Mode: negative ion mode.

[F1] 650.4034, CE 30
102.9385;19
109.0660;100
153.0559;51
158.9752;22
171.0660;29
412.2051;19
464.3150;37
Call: Unassigned. Eluted at 263 s.

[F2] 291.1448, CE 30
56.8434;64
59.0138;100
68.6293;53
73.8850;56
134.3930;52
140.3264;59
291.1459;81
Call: Ion formula C13H23O7-; adduct and structure open. Another ion of the same compound would help confirm this. Much of the strong signal is not assigned to this ion. Eluted at 263 s.

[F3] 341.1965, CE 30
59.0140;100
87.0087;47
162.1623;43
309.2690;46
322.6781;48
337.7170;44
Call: Ion formula probably C18H29O6-. The spectrum may be mixed. Eluted at 263 s.

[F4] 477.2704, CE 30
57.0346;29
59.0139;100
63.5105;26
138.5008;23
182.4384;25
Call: Ion formula probably C23H41O10-. Another ion of the same compound would help confirm this. (p = 0.54) The spectrum may be mixed. Eluted at 262 s.
Peak assignments: 59.0139 = C2H3O2- | 57.0346 = C3H5O-

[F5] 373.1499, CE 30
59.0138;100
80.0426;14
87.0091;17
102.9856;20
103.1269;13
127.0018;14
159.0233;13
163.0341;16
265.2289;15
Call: Ion formula probably C17H25O9-. (p = 0.65) The spectrum may be mixed. Eluted at 261 s.
Peak assignments: 87.0091 = C3H3O3- | 59.0138 = C2H3O2-

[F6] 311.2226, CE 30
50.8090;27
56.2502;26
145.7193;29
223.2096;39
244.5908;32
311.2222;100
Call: Ion formula C18H31O4-; adduct and structure open. A better scan would help confirm this. The spectrum may be mixed. Eluted at 260 s.

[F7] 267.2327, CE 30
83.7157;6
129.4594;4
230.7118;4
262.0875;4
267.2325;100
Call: Ion formula C17H31O2-; adduct and structure open. A better scan would help confirm this. Eluted at 262 s.

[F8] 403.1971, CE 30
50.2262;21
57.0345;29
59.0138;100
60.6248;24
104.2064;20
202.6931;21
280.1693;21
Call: Ion formula probably C19H31O9-. (p = 0.64). Eluted at 261 s.
Peak assignments: 59.0138 = C2H3O2- | 57.0345 = C3H5O-

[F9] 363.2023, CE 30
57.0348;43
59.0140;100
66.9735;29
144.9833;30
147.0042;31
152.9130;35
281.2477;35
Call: Ion formula probably C17H31O8-. A better scan would help confirm this. Much of the strong signal is not assigned to this ion. The spectrum may be mixed. Eluted at 261 s.

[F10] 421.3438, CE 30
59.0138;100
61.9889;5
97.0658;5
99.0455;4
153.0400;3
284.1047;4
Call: Not annotated. Eluted at 261 s.

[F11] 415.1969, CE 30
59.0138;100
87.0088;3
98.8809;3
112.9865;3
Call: Ion formula probably C20H31O9-. (p = 0.74) The spectrum may be mixed. Eluted at 263 s.
Peak assignments: 59.0138 = C2H3O2-

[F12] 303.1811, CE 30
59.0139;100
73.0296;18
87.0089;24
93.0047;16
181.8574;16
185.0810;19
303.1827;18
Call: Ion formula probably C15H27O6-. (p = 0.71) The spectrum may be mixed. Eluted at 262 s.
Peak assignments: 303.1827 = C15H27O6- precursor | 185.0810 = C9H13O4- | 87.0089 = C3H3O3- | 73.0296 = C3H5O2- | 59.0139 = C2H3O2-

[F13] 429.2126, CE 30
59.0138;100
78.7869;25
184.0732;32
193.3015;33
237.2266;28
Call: Ion formula probably C21H33O9-. A better scan would help confirm this. (p = 0.77) The spectrum may be mixed. Eluted at 263 s.
Peak assignments: 184.0732 = C9H12O4-• | 59.0138 = C2H3O2-

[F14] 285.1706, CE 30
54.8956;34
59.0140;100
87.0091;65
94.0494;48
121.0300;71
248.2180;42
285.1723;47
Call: Ion formula probably C15H25O5-. (p = 0.57) The spectrum may be mixed. Eluted at 261 s.
Peak assignments: 285.1723 = C15H25O5- precursor | 121.0300 = C7H5O2- | 87.0091 = C3H3O3- | 59.0140 = C2H3O2-

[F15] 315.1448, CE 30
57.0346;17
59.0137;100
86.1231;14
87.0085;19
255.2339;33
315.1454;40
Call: Ion formula probably C15H23O7-. A better scan would help confirm this. (p = 0.71). Eluted at 260 s.
Peak assignments: 315.1454 = C15H23O7- precursor | 87.0085 = C3H3O3- | 59.0137 = C2H3O2- | 57.0346 = C3H5O-

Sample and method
Organism: Caenorhabditis elegans
Acquired on: Thermo Orbitrap ID-X Tribrid
Preparation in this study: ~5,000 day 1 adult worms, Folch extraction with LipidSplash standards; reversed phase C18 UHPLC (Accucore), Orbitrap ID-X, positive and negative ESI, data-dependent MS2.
Method: negative mode lipidomics, C18
Time: day 1 adult
Medium: NGM plates with OP50, 51 mM NaCl
Material: whole worms (day 1 adults)
Genotype: osm-8(dr170) mutant
Project: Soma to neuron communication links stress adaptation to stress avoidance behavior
